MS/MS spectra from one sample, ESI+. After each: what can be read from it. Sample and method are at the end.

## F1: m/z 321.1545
{321.156, 100%} "C15H21N4O4+ precursor"; {303.144, 9%} "C15H19N4O3+"; {303.098, 2%}; {275.103, 1%} "C14H15N2O4+"; {246.979, 1%}; {231.064, 1%} "C13H11O4+"; {229.018, 4%}; {221.103, 12%} "C10H13N4O2+"; {203.093, 12%} "C10H11N4O+"; {199.007, 1%}; {150.055, 1%} "C8H8NO2+"; {136.076, 1%} "C8H10NO+"; {101.059, 1%} "C5H9O2+"; {84.081, 1%} "C5H10N+"; {70.065, 1%} "C4H8N+"
Interpretation: Likely formula C15H20N4O4 ([M+H]+, ion C15H21N4O4+). Elutes at 2.8 min.

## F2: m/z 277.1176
{277.118, 100%} "C14H17N2O4+ precursor"; {259.142, 1%}; {259.113, 2%}; {259.072, 5%}; {235.169, 8%}; {231.077, 17%} "C12H11N2O3+"; {196.097, 1%} "C10H14NO3+"; {193.076, 1%} "C13H9N2+"; {191.082, 10%} "C10H11N2O2+"; {165.055, 1%} "C9H9O3+"; {130.086, 1%} "C6H12NO2+"; {123.044, 1%} "C7H7O2+"; {112.039, 4%} "C5H6NO2+"; {108.977, 1%}; {100.075, 2%} "C5H10NO+"; {95.085, 1%} "C7H11+"; {88.885, 1%}; {87.044, 2%} "C4H7O2+"; {84.081, 2%} "C5H10N+"; {72.081, 1%} "C4H10N+"; {70.065, 3%} "C4H8N+"; {70.040, 1%}; {69.033, 1%} "C4H5O+"; {59.927, 1%}
Interpretation: Best ion formula, uncertain: C14H17N2O4+. Elutes at 2.4 min.

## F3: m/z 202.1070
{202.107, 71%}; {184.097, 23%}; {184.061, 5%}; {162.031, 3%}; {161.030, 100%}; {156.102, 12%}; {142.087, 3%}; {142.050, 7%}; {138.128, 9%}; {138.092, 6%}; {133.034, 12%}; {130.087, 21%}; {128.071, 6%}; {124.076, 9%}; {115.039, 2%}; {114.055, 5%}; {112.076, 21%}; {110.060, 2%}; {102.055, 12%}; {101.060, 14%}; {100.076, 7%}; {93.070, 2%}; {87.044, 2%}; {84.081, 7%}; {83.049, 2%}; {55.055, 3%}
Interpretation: Best ion formula, uncertain: C9H16NO4+. Elutes at 2.2 min.

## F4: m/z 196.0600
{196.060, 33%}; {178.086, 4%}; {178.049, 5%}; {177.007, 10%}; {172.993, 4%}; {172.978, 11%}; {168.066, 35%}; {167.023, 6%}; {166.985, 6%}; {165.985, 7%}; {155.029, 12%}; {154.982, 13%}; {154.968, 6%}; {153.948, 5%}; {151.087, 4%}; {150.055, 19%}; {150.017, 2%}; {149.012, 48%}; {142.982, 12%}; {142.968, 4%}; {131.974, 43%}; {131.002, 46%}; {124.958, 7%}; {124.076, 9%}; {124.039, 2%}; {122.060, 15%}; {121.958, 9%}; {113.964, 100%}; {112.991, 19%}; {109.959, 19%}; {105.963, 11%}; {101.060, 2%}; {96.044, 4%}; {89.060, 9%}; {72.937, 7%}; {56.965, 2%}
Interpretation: Best ion formula, uncertain: C9H10NO4+. This scan alone may not settle the call. Some main peaks are unassigned, so the spectrum may be mixed. Elutes at 1.7 min.

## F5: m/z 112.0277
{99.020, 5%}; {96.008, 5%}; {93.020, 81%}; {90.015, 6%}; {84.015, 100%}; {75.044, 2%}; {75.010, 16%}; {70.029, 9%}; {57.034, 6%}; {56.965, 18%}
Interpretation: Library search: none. No formula scored well. By mass alone: 70.029 C3H4NO+. Elutes at 0.9 min.

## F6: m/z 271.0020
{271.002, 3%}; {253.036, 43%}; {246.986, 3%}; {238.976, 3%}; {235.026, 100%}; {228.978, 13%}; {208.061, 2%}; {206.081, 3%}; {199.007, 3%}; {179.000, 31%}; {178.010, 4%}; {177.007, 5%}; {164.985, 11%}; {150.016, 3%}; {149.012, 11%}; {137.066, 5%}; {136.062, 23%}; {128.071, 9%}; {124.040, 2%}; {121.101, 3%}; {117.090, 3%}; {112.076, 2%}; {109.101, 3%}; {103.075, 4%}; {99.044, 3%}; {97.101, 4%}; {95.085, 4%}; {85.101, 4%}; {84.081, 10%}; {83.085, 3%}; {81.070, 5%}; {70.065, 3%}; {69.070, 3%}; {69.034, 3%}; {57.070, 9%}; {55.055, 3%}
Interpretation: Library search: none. No formula scored well. Precursor loses HCl to 235.026. By mass alone: 57.070 C4H9+. Elutes at 1.7 min.

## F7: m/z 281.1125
{281.113, 100%} "C13H17N2O5+ precursor"; {263.103, 12%} "C13H15N2O4+"; {237.086, 31%} "C11H13N2O4+"; {221.011, 3%}; {209.091, 3%}; {148.168, 2%}; {146.059, 2%}; {106.879, 2%}; {84.089, 2%}; {81.070, 2%} "C6H9+"; {70.065, 2%} "C4H8N+"; {57.070, 2%} "C4H9+"
Interpretation: Likely formula C13H16N2O5 ([M+H]+, ion C13H17N2O5+). This scan alone may not settle the call. Elutes at 2.1 min.

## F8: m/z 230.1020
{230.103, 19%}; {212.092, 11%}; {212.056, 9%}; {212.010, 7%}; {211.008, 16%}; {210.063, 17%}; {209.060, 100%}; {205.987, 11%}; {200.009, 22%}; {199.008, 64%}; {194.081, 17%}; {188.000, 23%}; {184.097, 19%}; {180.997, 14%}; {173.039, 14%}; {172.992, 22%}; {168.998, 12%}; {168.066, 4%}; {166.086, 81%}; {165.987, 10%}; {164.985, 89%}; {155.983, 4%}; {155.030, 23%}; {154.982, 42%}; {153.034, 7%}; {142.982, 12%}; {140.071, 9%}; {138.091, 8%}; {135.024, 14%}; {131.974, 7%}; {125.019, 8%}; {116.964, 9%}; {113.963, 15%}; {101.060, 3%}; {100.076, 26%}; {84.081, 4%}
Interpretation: Best ion formula, uncertain: C10H16NO5+. Another ion of the same compound would help confirm this. Some main peaks are unassigned, so the spectrum may be mixed. Elutes at 2.2 min.

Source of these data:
Sample origin: Equus quagga boehmi
Instrument: Q Exactive
Study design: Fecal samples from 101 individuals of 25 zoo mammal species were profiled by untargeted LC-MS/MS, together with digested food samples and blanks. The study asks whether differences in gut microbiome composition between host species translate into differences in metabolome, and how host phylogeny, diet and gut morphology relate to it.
Material: feces
Extract: 50% methanol
Method: LC-MS/MS, Q Exactive, DDA
Project: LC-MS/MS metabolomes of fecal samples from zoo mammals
